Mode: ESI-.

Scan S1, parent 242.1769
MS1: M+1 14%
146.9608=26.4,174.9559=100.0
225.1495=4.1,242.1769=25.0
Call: Ion formula probably C13H24NO3-. The call may need more than this one scan. Some main peaks are unassigned, so the spectrum may be mixed. Eluted at 205 s. CE 25.

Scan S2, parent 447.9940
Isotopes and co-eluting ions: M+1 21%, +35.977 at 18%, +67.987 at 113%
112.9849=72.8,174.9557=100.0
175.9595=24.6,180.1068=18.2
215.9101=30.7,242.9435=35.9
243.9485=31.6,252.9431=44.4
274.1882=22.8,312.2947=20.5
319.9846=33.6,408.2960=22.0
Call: Likely inorganic or metal-containing ion. Eluted at 206 s. CE 25.

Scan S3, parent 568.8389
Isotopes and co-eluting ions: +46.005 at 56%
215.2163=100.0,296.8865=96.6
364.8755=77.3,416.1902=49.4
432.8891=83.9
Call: Likely inorganic or metal-containing ion. Eluted at 234 s. CE 25.

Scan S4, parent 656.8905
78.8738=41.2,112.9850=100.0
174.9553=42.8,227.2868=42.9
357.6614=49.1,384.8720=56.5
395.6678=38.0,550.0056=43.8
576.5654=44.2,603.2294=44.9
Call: Likely inorganic or metal-containing ion. Eluted at 201 s. CE 25.

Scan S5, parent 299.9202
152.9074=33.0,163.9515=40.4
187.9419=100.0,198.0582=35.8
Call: Likely inorganic or metal-containing ion. Eluted at 231 s. CE 25.

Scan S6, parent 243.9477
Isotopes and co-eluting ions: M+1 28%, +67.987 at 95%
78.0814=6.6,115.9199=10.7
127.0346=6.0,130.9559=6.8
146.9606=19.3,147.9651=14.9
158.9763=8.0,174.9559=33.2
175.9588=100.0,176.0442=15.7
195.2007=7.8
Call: Likely inorganic or metal-containing ion. Eluted at 207 s. CE 25.

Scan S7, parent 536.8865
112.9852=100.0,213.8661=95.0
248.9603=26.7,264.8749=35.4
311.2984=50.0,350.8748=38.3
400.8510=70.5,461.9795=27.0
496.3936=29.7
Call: Likely inorganic or metal-containing ion. Eluted at 234 s. CE 25.

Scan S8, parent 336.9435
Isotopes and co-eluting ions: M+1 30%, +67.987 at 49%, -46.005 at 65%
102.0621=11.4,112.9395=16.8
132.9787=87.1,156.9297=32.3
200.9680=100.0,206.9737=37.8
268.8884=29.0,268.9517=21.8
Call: Likely inorganic or metal-containing ion. Eluted at 215 s. CE 25.

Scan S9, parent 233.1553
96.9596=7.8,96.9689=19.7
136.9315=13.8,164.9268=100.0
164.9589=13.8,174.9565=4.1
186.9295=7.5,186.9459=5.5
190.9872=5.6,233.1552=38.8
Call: Likely inorganic or metal-containing ion. The spectrum may be mixed. Eluted at 201 s. CE 25.

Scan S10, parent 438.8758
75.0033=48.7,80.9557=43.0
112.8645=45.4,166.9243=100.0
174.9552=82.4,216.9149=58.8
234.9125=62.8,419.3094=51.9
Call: Likely inorganic or metal-containing ion. Eluted at 230 s. CE 25.

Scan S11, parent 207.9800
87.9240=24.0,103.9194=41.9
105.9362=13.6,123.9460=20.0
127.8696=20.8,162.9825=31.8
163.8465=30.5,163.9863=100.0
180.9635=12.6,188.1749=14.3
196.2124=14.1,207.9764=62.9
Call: Likely inorganic or metal-containing ion. Eluted at 200 s. CE 25.

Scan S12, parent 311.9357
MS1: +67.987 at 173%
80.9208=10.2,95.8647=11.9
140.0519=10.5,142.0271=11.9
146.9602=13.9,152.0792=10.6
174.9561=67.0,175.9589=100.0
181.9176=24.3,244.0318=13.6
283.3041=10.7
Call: Likely inorganic or metal-containing ion. Eluted at 201 s. CE 25.

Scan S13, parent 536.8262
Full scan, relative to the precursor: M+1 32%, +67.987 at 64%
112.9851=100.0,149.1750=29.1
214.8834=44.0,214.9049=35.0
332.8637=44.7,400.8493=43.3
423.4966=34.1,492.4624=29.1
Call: Likely inorganic or metal-containing ion. Eluted at 209 s. CE 25.

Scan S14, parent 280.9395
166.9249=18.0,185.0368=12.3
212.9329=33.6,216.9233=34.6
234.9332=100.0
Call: Likely inorganic or metal-containing ion. Eluted at 221 s. CE 25.

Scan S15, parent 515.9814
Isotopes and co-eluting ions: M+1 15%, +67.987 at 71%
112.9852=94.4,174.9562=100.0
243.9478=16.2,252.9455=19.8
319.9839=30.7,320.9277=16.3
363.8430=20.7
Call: Likely inorganic or metal-containing ion. Eluted at 191 s. CE 25.

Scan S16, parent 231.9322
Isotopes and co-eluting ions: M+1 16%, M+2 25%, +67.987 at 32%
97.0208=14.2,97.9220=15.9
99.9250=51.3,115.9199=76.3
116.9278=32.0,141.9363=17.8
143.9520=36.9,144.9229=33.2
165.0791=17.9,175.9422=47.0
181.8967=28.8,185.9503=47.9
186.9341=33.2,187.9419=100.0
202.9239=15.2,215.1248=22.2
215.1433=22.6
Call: Likely inorganic or metal-containing ion. Eluted at 221 s. CE 25.

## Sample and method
Organism: Homo sapiens
Instrument: ABI Sciex 6600 TripleTOF
Sample: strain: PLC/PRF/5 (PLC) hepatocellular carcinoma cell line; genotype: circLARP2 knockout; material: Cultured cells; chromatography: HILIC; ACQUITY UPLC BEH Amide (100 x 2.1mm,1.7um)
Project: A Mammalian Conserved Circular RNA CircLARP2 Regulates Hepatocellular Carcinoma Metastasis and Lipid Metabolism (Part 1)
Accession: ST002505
